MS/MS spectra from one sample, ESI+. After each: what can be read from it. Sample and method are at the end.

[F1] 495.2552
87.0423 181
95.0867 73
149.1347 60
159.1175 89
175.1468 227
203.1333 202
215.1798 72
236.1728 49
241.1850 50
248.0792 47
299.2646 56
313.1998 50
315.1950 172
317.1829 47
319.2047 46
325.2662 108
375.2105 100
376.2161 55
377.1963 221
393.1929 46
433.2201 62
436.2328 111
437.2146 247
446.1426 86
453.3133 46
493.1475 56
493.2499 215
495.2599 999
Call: Low-mass fragments fit 159.1175 C12H15+. No formula scored well. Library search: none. Observed at 5.4 min.

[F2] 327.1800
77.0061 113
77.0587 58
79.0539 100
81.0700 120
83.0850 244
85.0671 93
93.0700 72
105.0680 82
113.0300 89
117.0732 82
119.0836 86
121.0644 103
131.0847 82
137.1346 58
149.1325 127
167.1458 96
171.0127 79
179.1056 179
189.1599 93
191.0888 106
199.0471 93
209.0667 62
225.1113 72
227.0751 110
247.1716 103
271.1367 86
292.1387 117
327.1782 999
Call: Tentative composition C17H27O6+. Observed at 5.5 min.

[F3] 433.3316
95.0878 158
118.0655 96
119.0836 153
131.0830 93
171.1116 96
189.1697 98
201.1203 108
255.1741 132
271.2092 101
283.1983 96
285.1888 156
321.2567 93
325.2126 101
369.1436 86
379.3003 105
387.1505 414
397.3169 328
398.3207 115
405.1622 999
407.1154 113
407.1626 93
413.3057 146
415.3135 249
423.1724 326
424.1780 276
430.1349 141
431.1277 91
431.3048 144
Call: Losses from the precursor: 3 H2O to 379.3003. Low-mass fragments fit 118.0655 C8H8N+. No formula scored well. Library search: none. Observed at 5.2 min.

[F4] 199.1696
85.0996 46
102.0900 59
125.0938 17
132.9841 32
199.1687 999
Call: Ion formula C12H23O2+; adduct and structure open. A better scan would help confirm this. Observed at 5.6 min.

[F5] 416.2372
91.0556 52
93.0665 50 C2H9N2O2+
105.0730 33
119.0854 205 C9H11+
133.0998 99
175.1482 999 C13H19+
176.1517 136
235.1672 32
416.2327 75 C23H34N3O2S+ (precursor)
Call: [M+H]+ of C23H33N3O2S; best candidate, uncertain: Cc1cc(C(C)(C)C)cc(C)c1CN1CCN(c2ccc(S(N)(=O)=O)cc2)CC1. Observed at 5.4 min.
Structure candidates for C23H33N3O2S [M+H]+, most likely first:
  50% Cc1cc(C(C)(C)C)cc(C)c1CN1CCN(c2ccc(S(N)(=O)=O)cc2)CC1
  50% other

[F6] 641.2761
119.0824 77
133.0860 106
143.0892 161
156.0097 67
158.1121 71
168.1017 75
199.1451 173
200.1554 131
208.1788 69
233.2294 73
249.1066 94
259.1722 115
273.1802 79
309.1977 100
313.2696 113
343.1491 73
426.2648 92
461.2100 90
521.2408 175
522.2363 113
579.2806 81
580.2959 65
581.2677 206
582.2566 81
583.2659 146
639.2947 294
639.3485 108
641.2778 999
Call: Losses from the precursor: C6H12O6 to 461.2100. Low-mass fragments fit 133.0860 C6H13O3+. Possible markers: 133.0860 (polyethylene glycol unit). No formula scored well. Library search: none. Observed at 5.3 min.

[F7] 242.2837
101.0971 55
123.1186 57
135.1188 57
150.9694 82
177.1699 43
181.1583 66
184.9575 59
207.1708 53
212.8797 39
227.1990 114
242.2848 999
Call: Tentative composition C16H36N+. Observed at 5.3 min.

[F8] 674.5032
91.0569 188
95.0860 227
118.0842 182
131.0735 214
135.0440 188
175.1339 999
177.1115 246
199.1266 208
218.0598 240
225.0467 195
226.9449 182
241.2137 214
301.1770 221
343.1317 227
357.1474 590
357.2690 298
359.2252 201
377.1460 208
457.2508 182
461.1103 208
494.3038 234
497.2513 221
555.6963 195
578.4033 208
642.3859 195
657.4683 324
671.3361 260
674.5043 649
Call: Ion formula C33H72NO12+; adduct and structure open. A better scan would help confirm this. Observed at 5.3 min.

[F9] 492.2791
101.0583 50
119.0638 52
119.0854 173 C9H11+
133.1016 108 C10H13+
147.1151 62
159.1123 73
168.9963 58
175.1469 999 C13H19+
176.1523 107
177.1513 53
195.0028 110
199.1314 53 C11H19O3+
245.2317 53
300.2565 70
353.2390 73
408.1238 56
413.2561 93
415.2272 234
416.2376 89
421.1345 169
422.1282 53
426.1382 90
435.2312 147
439.1915 62
444.1534 127
445.1121 59
446.1549 70
448.1691 61
Call: Likely formula C23H38O10 ([M+NH4]+, ion C23H42NO10+). A better scan would help confirm this. Observed at 5.4 min.

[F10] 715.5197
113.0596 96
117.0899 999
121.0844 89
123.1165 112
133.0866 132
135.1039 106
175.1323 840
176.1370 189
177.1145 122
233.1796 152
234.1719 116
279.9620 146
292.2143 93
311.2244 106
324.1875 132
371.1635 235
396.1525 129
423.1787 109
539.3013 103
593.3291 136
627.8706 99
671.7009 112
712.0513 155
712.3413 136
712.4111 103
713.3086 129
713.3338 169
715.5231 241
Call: Tentative composition C36H75O13+. Observed at 5.5 min.

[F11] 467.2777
116.9952 99
123.1133 92
129.0678 105
145.1076 131
155.0105 361 C3H8O5P+
171.1344 92
187.1088 89
215.1816 118
229.0408 102
239.2432 92
248.1762 138 C16H24O2+•
250.8778 92
268.8935 92
273.7087 99
281.0224 122
299.2564 325 C18H35O3+
313.2736 999 C19H37O3+
314.2474 95
314.2828 145
315.9738 89
318.1167 102
327.2772 85
383.2040 99
437.1821 135
449.2713 122
464.2779 266
465.1877 89
465.2882 270
Call: Tentative composition C22H44O8P+. A better scan would help confirm this. Observed at 5.5 min.

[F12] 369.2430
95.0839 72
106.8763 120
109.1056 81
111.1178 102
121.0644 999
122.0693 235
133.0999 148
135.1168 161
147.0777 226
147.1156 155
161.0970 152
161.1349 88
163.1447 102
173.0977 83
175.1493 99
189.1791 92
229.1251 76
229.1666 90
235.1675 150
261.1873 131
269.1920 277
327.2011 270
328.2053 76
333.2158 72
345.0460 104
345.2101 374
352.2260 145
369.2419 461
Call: Tentative composition C24H33O3+. Observed at 5.5 min.

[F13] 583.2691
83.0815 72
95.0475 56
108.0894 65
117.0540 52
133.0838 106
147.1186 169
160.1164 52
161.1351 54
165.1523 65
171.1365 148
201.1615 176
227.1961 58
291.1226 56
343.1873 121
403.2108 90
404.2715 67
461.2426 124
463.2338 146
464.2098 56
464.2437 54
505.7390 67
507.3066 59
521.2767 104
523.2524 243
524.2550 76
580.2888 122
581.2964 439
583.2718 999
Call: Tentative composition C27H44NaO12+. A better scan would help confirm this. Observed at 5.5 min.

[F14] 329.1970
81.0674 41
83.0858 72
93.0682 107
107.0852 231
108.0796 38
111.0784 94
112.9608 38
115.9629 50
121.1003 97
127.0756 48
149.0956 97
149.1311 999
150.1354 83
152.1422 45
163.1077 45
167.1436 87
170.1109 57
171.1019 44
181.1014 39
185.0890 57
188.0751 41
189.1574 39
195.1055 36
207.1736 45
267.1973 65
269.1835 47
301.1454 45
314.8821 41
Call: Ion formula C17H29O6+; adduct and structure open. A better scan would help confirm this. Observed at 5.3 min.

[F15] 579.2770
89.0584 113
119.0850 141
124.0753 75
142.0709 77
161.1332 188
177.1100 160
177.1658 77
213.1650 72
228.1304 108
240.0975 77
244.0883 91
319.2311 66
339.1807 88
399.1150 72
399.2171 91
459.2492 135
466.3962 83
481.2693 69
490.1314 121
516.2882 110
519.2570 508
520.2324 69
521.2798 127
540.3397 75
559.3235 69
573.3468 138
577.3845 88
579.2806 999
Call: Tentative composition C28H44NaO11+. Observed at 5.4 min.

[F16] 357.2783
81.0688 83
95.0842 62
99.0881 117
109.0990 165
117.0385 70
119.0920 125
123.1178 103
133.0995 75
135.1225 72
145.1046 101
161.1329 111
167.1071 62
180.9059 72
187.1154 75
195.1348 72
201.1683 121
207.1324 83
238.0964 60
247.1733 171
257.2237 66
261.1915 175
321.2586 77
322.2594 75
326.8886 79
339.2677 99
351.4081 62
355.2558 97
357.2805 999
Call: Tentative composition C24H37O2+. Observed at 5.4 min.

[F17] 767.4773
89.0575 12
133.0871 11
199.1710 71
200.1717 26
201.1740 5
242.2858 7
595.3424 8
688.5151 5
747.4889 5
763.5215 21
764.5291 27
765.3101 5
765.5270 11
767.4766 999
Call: Tentative composition C36H72NaO15+. A better scan would help confirm this. Observed at 5.6 min.

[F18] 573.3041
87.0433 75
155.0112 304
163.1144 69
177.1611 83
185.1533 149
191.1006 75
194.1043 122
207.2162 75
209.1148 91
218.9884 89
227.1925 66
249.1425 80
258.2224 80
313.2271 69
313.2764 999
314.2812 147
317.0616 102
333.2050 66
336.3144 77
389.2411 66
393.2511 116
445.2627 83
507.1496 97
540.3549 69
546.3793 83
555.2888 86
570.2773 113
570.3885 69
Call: Tentative composition C25H50O12P+. A better scan would help confirm this. Observed at 5.3 min.

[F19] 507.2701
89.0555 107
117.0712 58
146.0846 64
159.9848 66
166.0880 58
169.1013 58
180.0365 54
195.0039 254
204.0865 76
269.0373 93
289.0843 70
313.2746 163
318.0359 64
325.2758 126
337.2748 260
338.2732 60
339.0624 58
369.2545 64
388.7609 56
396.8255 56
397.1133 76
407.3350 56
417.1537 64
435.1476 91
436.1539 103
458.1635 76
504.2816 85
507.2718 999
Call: Ion formula C22H45NaO9P+; adduct and structure open. Another ion of the same compound would help confirm this. Observed at 5.5 min.

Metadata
Sample origin: Homo sapiens
Acquired on: maXis
Study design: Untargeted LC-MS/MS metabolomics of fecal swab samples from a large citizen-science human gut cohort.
Clinical group: healthy
Extract: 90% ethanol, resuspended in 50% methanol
Material: feces
Project: AmericanGut3K dataset
